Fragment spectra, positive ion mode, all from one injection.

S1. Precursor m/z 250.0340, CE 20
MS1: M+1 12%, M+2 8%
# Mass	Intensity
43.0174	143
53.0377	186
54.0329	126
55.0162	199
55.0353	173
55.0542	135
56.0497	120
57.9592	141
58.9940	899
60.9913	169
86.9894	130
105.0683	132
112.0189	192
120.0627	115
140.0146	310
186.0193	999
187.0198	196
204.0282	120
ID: Ion formula probably C8H12NO6S+. Likely class: Carboxylic acids and derivatives. A better scan would help confirm this. Retention time: 153 s.
Peaks:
  43.0174 C2H3O+
  53.0377 C4H5+
  54.0329 C3H4N+
  55.0162 C3H3O+
  55.0542 C4H7+
  56.0497 C3H6N+
  58.9940 C2H3S+
  60.9913 CHO3+
  86.9894 C3H3OS+
  105.0683 C8H9+
  140.0146 C6H6NOS+
  186.0193 C7H8NO3S+

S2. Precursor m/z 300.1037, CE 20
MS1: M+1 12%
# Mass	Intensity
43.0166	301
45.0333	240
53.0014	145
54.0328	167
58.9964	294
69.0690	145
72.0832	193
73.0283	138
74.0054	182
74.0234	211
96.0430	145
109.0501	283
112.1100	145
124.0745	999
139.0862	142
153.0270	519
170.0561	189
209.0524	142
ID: Ion formula probably C13H18NO7+. A better scan would help confirm this. Retention time: 162 s.
Peaks:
  43.0166 C2H3O+
  45.0333 C2H5O+
  53.0014 C3HO+
  54.0328 C3H4N+
  69.0690 C5H9+
  73.0283 C3H5O2+
  74.0234 C2H4NO2+
  96.0430 C5H6NO+
  109.0501 C3H9O4+
  112.1100 C7H14N+
  124.0745 C7H10NO+

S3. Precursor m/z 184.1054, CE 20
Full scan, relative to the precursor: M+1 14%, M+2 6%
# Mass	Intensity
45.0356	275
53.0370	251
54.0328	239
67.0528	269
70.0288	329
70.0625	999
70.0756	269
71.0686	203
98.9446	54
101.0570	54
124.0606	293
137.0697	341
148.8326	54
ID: Composition C8H14N3O2+; not identified further. A better scan would help confirm this. Retention time: 156 s.
Peaks:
  53.0370 C4H5+
  54.0328 C3H4N+
  67.0528 C5H7+
  70.0288 C3H4NO+
  137.0697 C7H9N2O+

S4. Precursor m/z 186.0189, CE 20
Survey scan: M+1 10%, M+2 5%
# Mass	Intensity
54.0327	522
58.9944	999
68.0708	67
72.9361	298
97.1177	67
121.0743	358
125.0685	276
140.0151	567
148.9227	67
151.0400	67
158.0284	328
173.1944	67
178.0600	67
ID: Ion formula probably C7H8NO3S+. May be an in-source fragment. Retention time: 153 s.
Peaks:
  54.0327 C3H4N+
  58.9944 C2H3S+
  140.0151 C6H6NOS+

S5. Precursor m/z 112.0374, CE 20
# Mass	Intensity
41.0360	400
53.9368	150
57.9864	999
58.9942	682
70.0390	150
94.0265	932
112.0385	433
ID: Composition C5H6NO2+; not identified further. A better scan would help confirm this. Some main peaks are unassigned, so the spectrum may be mixed. Retention time: 160 s.

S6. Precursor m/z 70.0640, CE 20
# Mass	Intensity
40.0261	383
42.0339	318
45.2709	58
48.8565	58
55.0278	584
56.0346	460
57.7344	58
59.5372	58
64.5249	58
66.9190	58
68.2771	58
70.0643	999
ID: Composition C4H8N+; not identified further. A better scan would help confirm this. Some main peaks are unassigned, so the spectrum may be mixed. Retention time: 154 s.

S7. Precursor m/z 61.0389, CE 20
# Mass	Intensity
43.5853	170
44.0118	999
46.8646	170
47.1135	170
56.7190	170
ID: [M+H]+ of CH4N2O, probably Urea, NC(N)=O. A better scan would help confirm this. Retention time: 155 s.
Structure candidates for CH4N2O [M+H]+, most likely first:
  74% Urea, NC(N)=O
  26% other
Peaks:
  44.0118 CH2NO+

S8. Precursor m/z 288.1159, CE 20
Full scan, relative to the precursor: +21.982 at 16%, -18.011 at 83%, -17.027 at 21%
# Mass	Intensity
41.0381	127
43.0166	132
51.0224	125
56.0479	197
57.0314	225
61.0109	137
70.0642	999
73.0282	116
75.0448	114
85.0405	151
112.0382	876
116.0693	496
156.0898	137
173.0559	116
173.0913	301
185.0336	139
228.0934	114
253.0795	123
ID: Mass differences fit H2O + NH3 to 253.0795, C2H4O2 to 228.0934. By mass alone: 116.0693 C5H10NO2+, 85.0405 C3H5N2O+, 75.0448 C3H7O2+, 73.0282 C3H5O2+, 70.0642 C4H8N+, 57.0314 C3H5O+, 56.0479 C3H6N+, 43.0166 C2H3O+, 41.0381 C3H5+. Ranked ion formulas (unconfirmed): C11H18N3O6+, score 0.14. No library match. Retention time: 161 s.

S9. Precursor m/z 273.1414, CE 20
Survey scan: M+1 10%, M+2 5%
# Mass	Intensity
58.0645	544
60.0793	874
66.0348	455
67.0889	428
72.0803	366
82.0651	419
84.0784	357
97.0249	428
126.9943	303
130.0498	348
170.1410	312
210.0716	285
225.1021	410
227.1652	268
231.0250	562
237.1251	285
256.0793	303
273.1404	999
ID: By mass alone: 72.0803 C4H10N+, 66.0348 C4H4N+, 60.0793 C3H10N+, 58.0645 C3H8N+. No confident formula. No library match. Retention time: 159 s.

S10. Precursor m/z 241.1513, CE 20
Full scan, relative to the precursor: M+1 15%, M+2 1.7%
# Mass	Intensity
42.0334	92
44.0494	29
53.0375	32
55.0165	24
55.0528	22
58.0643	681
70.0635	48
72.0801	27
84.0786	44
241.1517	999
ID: Ion formula probably C12H21N2O3+. Retention time: 158 s.
Peaks:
  42.0334 C2H4N+
  44.0494 C2H6N+
  53.0375 C4H5+
  58.0643 C3H8N+
  70.0635 C4H8N+
  84.0786 C5H10N+
  241.1517 C12H21N2O3+ precursor

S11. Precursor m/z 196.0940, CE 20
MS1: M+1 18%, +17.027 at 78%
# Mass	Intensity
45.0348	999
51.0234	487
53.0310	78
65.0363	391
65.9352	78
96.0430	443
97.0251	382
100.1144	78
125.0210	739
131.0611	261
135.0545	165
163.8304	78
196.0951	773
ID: Ion formula probably C10H14NO3+. A better scan would help confirm this. Retention time: 153 s.
Peaks:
  45.0348 C2H5O+
  51.0234 C4H3+
  96.0430 C5H6NO+
  125.0210 C6H5O3+
  196.0951 C10H14NO3+ precursor

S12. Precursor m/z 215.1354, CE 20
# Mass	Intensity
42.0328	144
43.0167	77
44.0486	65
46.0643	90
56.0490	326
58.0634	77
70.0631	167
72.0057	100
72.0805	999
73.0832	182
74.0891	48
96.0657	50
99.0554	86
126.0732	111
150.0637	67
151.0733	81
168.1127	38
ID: Likely formula C10H18N2O3 ([M+H]+, ion C10H19N2O3+). A better scan would help confirm this. The spectrum may be mixed. Retention time: 157 s.
Peaks:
  42.0328 C2H4N+
  43.0167 C2H3O+
  44.0486 C2H6N+
  46.0643 C2H8N+
  56.0490 C3H6N+
  58.0634 C3H8N+
  70.0631 C4H8N+
  72.0805 C4H10N+
  99.0554 C4H7N2O+
  151.0733 C9H11O2+

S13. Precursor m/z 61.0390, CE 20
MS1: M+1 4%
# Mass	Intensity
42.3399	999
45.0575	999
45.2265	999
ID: Ion formula probably CH5N2O+. A better scan would help confirm this. Some main peaks are unassigned, so the spectrum may be mixed. Retention time: 156 s.

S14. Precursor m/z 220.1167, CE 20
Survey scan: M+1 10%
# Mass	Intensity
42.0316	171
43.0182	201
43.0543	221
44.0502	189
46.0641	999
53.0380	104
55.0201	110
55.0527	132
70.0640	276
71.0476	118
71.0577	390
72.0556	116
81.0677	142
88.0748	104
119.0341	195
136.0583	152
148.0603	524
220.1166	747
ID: Ion formula probably C9H18NO5+. A better scan would help confirm this. Retention time: 153 s.
Peaks:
  43.0182 C2H3O+
  43.0543 C3H7+
  44.0502 C2H6N+
  46.0641 C2H8N+
  53.0380 C4H5+
  55.0527 C4H7+
  70.0640 C4H8N+
  71.0476 C4H7O+
  81.0677 C6H9+
  88.0748 C4H10NO+
  119.0341 C4H7O4+
  136.0583 C4H10NO4+
  148.0603 C5H10NO4+
  220.1166 C9H18NO5+ precursor

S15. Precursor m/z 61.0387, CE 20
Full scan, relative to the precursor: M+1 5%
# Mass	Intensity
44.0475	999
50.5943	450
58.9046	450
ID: Composition CH5N2O+; not identified further. A better scan would help confirm this. Some main peaks are unassigned, so the spectrum may be mixed. Retention time: 159 s.

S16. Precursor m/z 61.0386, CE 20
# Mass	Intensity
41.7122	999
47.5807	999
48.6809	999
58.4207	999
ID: Ion formula probably CH5N2O+. A better scan would help confirm this. Some main peaks are unassigned, so the spectrum may be mixed. Retention time: 157 s.

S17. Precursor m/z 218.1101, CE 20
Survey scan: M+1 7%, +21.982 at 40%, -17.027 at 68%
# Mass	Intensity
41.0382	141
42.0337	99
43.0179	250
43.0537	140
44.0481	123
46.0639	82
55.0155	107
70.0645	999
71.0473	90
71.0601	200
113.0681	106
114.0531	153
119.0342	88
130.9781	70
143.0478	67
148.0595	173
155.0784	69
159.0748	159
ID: Tentatively Acetylcitrulline, CC(=O)NC(CCCNC(N)=O)C(=O)O (C8H15N3O4, [M+H]+). Likely class: Carboxylic acids and derivatives. A better scan would help confirm this. Retention time: 159 s.
Structure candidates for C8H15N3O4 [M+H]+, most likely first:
  66% Acetylcitrulline, CC(=O)NC(CCCNC(N)=O)C(=O)O
  34% other
Peaks:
  41.0382 C3H5+
  42.0337 C2H4N+
  43.0179 C2H3O+
  43.0537 C3H7+
  44.0481 C2H6N+
  46.0639 C2H8N+
  70.0645 C4H8N+
  71.0601 C3H7N2+
  114.0531 C5H8NO2+
  119.0342 C4H7O4+
  148.0595 C5H10NO4+
  159.0748 C6H11N2O3+

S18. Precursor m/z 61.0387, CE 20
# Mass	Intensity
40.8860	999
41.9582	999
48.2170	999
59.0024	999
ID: Ion formula probably CH5N2O+. A better scan would help confirm this. Some main peaks are unassigned, so the spectrum may be mixed. Retention time: 158 s.

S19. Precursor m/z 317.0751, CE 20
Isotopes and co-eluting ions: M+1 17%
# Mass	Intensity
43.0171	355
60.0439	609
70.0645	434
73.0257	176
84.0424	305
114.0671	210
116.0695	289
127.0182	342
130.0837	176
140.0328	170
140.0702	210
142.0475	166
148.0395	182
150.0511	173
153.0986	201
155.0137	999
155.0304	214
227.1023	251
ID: By mass alone: 116.0695 C5H10NO2+, 70.0645 C4H8N+, 60.0439 C2H6NO+, 43.0171 C2H3O+. No confident formula. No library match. Retention time: 152 s.

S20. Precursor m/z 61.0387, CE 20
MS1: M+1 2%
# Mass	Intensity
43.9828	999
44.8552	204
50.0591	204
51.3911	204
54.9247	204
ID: Composition CH5N2O+; not identified further. A better scan would help confirm this. Retention time: 153 s.

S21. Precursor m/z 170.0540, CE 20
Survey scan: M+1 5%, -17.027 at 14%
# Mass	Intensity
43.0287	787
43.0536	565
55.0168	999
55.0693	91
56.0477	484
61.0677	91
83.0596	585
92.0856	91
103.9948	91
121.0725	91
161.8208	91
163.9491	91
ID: Ranked ion formulas (unconfirmed): C6H8N3O3+, score 0.66. The first would be C6H7N3O3 as [M+H]+. Assuming C6H8N3O3+: assigned ions: 83.0596 C4H7N2+, 56.0477 C3H6N+, 55.0168 C3H3O+, 43.0536 C3H7+. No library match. Retention time: 159 s.

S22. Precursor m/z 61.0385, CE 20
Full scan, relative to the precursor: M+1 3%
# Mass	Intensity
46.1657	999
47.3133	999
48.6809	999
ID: Ion formula probably CH5N2O+. A better scan would help confirm this. Retention time: 159 s.

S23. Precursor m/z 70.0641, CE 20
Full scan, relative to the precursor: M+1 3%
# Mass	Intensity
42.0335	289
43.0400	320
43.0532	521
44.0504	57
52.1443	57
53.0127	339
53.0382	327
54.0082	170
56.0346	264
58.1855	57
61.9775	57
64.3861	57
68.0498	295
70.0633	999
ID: Composition C4H8N+; not identified further. May be an in-source fragment. Retention time: 153 s.
Peaks:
  42.0335 C2H4N+
  43.0532 C3H7+
  44.0504 C2H6N+
  53.0382 C4H5+
  70.0633 C4H8N+ precursor

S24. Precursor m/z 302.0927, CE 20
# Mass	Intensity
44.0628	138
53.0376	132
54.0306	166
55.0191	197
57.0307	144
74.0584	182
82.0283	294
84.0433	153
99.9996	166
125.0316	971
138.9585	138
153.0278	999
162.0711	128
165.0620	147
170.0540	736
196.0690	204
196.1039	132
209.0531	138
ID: Ion formula probably C11H16N3O7+. A better scan would help confirm this. The spectrum may be mixed. Retention time: 153 s.
Structure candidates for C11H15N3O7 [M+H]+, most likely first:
  21% 5-Carbamoylmethyl uridine, NC(=O)Cc1cn(C2OC(CO)C(O)C2O)c(=O)[nH]c1=O
  6% Nc1nc(=O)n(C2OC(CO)C(O)C2O)cc1C(=O)CO
  73% other
Peaks:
  53.0376 C4H5+
  55.0191 C3H3O+
  74.0584 C3H8NO+
  82.0283 C4H4NO+
  84.0433 C4H6NO+
  153.0278 C6H5N2O3+
  170.0540 C6H8N3O3+
  196.0690 C8H10N3O3+
  209.0531 C9H9N2O4+

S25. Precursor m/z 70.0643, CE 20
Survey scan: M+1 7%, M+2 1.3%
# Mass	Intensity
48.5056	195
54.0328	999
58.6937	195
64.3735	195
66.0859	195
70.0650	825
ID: Likely formula C4H7N ([M+H]+, ion C4H8N+). A better scan would help confirm this. Retention time: 155 s.
Structure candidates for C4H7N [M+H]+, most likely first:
  14% 1-Pyrroline, C1=NCCC1
  8% Butyronitrile, CCCC#N
  78% other
Peaks:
  54.0328 C3H4N+
  70.0650 C4H8N+ precursor

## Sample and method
Species: Homo sapiens
Instrument: Bruker TIMS tof MS
Extract: untreated raw urine
Material: urine
Run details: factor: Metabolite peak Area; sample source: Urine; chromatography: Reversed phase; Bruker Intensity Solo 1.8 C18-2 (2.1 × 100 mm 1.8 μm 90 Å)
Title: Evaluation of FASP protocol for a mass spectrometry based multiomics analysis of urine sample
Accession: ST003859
